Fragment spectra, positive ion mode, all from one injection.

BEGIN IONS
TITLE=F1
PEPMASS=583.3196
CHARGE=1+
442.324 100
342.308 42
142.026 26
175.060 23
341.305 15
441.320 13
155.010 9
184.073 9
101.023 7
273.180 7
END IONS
Likely formula C27H51O11P ([M+H]+, ion C27H52O11P+). Elutes at 19.8 min.

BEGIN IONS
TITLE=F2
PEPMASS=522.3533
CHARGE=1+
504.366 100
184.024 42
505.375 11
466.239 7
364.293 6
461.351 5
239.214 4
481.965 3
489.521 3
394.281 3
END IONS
The ion is C26H53NO7P+. This scan alone may not settle the call. Elutes at 19.8 min.

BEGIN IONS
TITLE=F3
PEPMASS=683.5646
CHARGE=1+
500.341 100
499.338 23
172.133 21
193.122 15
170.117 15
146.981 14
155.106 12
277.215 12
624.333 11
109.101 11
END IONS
By mass alone: 109.101 C8H13+. Elutes at 19.9 min.

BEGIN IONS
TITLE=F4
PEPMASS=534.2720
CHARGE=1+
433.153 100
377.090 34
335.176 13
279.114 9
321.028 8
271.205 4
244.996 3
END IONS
Best ion formula, uncertain: C34H36N3O3+. This scan alone may not settle the call. Elutes at 20.0 min.
Annotated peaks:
  433.153 C28H21N2O3+ loss of C6H15N
  377.090 C24H13N2O3+ loss of C10H23N
  335.176 C21H23N2O2+ loss of C13H13NO
  271.205 C19H27O+

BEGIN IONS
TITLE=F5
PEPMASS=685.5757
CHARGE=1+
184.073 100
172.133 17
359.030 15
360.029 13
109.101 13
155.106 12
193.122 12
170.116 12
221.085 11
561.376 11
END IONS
By mass alone: 155.106 C9H15O2+, 109.101 C8H13+. Elutes at 20.0 min.

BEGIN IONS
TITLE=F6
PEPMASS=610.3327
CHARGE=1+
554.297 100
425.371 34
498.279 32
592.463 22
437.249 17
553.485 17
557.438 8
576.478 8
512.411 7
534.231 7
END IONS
Reads as siloxane background ion. This scan alone may not settle the call. Elutes at 20.2 min.

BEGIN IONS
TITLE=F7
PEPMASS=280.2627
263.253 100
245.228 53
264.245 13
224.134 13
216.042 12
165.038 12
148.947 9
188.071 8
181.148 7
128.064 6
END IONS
The ion is C18H34NO+. This scan alone may not settle the call. Much of the strong signal is not assigned to this ion. Elutes at 20.3 min.

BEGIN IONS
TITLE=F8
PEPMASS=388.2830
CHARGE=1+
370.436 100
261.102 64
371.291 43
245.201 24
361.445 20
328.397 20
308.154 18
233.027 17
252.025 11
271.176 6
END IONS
Best ion formula, uncertain: C24H38NO3+. This scan alone may not settle the call. Much of the strong signal is not assigned to this ion. Elutes at 20.4 min.

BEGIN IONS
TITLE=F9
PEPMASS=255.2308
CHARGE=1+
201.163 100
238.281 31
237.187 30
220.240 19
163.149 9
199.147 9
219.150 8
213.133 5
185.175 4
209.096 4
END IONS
The ion is C16H31O2+. This scan alone may not settle the call. Much of the strong signal is not assigned to this ion. Elutes at 20.5 min.

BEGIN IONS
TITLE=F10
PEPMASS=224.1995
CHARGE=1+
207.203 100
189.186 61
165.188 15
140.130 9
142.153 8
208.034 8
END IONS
Best ion formula, uncertain: C14H26NO+. This scan alone may not settle the call. Much of the strong signal is not assigned to this ion. Elutes at 20.7 min.

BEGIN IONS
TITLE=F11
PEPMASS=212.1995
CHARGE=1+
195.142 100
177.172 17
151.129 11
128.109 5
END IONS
Best ion formula, uncertain: C13H26NO+. Much of the strong signal is not assigned to this ion. Elutes at 20.8 min.

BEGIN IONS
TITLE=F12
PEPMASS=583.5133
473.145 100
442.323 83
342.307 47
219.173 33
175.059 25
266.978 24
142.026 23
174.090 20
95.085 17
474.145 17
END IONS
By mass alone: 95.085 C7H11+. Elutes at 20.9 min.

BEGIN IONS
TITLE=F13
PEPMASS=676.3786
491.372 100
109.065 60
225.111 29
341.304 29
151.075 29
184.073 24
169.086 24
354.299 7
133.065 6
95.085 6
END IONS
A weak lead: PS 27:3;O, C33H58NO11P, [M+H]+. Elutes at 21.0 min.
Annotated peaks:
  491.372 C30H51O5+ loss of C3H8NO6P
  354.299 C21H40NO3+
  341.304 C21H41O3+
  225.111 C12H17O4+
  184.073 C5H15NO4P+
  169.086 C9H13O3+
  151.075 C9H11O2+
  133.065 C9H9O+
  109.065 C7H9O+
  95.085 C7H11+

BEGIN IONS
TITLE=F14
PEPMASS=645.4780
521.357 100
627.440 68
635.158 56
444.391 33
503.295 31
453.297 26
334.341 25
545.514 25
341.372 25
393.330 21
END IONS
Best ion formula, uncertain: C36H66N2NaO6+. This scan alone may not settle the call. Elutes at 21.1 min.

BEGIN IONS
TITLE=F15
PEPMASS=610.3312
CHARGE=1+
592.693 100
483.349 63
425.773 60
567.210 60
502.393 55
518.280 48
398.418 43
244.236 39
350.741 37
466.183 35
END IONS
Reads as siloxane background ion. This scan alone may not settle the call. Elutes at 21.5 min.

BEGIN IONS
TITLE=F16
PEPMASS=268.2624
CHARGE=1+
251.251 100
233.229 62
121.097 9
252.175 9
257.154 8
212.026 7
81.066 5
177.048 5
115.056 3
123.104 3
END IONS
The ion is C17H34NO+. This scan alone may not settle the call. Much of the strong signal is not assigned to this ion. Elutes at 21.7 min.

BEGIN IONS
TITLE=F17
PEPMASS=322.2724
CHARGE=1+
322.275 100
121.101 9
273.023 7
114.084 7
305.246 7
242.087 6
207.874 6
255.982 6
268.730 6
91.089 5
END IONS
The ion is C20H36NO2+. Elutes at 21.9 min.

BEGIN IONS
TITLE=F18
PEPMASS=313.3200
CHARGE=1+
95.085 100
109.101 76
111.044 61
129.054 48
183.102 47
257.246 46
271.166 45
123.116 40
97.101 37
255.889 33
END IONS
Best ion formula, uncertain: C19H41N2O+. The call may need more than this one scan. Elutes at 21.9 min.

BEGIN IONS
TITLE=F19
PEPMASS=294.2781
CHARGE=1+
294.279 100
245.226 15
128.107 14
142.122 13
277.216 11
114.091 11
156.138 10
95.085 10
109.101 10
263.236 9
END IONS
A weak lead: FA 18:2 amide of methylamine, C19H35NO, [M+H]+. Elutes at 22.0 min.
Annotated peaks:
  294.279 C19H36NO+ precursor
  263.236 C18H31O+ loss of CH5N
  245.226 C18H29+ loss of CH7NO
  156.138 C9H18NO+ loss of C10H18
  142.122 C8H16NO+ loss of C11H20
  128.107 C7H14NO+ loss of C12H22
  114.091 C6H12NO+ loss of C13H24
  109.101 C8H13+ loss of C11H23NO
  95.085 C7H11+ loss of C12H25NO

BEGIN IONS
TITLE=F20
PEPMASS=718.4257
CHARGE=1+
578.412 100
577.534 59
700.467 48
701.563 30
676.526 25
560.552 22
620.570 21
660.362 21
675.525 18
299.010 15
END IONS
Best ion formula, uncertain: C36H65NO11P+. This scan alone may not settle the call. Elutes at 22.0 min.

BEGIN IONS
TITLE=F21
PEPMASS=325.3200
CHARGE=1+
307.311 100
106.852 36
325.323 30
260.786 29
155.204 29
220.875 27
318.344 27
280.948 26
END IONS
Best ion formula, uncertain: C20H41N2O+. Elutes at 22.7 min.

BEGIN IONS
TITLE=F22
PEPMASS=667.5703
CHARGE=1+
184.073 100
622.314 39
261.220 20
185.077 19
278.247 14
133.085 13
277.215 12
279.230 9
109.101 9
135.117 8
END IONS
By mass alone: 135.117 C10H15+, 133.085 C6H13O3+, 109.101 C8H13+. Elutes at 22.7 min.

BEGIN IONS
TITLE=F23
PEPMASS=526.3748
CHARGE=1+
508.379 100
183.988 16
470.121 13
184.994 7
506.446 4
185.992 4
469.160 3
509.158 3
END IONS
Best ion formula, uncertain: C26H55NO7P+. The selected precursor is its M+2 isotope peak. Elutes at 22.8 min.

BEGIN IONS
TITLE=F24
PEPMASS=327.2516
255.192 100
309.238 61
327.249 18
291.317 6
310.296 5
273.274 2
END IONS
The ion is C19H35O4+. This scan alone may not settle the call. Much of the strong signal is not assigned to this ion. Elutes at 22.9 min.

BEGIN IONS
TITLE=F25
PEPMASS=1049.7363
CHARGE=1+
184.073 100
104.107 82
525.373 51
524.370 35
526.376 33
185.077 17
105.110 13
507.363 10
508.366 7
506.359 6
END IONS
The ion is C52H109N2O14P2+. The selected precursor is its M+2 isotope peak. Elutes at 23.1 min.

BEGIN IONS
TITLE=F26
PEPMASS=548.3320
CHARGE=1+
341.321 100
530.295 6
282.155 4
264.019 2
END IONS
Formula candidates: C27H51NO8P+, score 0.39. Elutes at 23.3 min.

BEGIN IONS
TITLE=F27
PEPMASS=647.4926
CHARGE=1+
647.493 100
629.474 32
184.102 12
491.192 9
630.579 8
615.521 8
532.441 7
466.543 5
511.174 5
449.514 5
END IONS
Best ion formula, uncertain: C36H68N2NaO6+. This ion alone may not settle the call. Elutes at 23.4 min.

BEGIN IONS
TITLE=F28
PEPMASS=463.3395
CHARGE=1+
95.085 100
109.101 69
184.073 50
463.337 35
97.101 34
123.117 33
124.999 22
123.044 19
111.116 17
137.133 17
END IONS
By mass alone: 137.133 C10H17+, 123.117 C9H15+, 123.044 C7H7O2+, 111.116 C8H15+, 109.101 C8H13+, 97.101 C7H13+, 95.085 C7H11+. Elutes at 23.5 min.

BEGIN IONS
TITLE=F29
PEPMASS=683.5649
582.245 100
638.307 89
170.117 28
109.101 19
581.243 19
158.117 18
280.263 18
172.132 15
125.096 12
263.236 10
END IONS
Reads as siloxane background ion. This scan alone may not settle the call. Elutes at 23.5 min.

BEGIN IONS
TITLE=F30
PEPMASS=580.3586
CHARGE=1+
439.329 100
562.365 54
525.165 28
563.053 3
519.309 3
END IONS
A weak lead: PE 23:1;O, C28H54NO9P, [M+H]+. This scan alone may not settle the call. Elutes at 23.6 min.
Annotated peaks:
  439.329 C25H45NO5+•

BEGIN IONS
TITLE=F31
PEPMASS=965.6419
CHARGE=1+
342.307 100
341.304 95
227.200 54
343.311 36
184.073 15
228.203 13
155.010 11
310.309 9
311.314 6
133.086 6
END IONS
Best ion formula, uncertain: C46H97N2O14P2+. The selected precursor is its M+2 isotope peak. Elutes at 23.7 min.

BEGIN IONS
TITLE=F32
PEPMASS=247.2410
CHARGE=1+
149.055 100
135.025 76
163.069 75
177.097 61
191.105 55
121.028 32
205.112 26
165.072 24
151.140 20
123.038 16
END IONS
The ion is C18H31+. This scan alone may not settle the call. Much of the strong signal is not assigned to this ion. Elutes at 23.9 min.

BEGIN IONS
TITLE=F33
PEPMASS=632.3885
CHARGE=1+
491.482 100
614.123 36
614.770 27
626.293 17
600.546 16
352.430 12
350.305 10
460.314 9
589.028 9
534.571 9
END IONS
The ion is C32H59NO9P+. This scan alone may not settle the call. Elutes at 24.5 min.

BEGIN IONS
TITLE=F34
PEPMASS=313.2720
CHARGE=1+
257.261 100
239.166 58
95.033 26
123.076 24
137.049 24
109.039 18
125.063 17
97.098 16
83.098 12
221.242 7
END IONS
The ion is C19H37O3+. This scan alone may not settle the call. Elutes at 24.6 min.

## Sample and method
Organism or sample type: Mus musculus
Mass spectrometer: LTQ Orbitrap Velos
Extract: MPLEx chloroform/methanol, lipid phase
Method: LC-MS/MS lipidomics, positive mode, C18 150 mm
Strain: C57BL/6J
Time: 6 days
Material: brain cortex
Treatment: West Nile virus E218A mutant
Dataset: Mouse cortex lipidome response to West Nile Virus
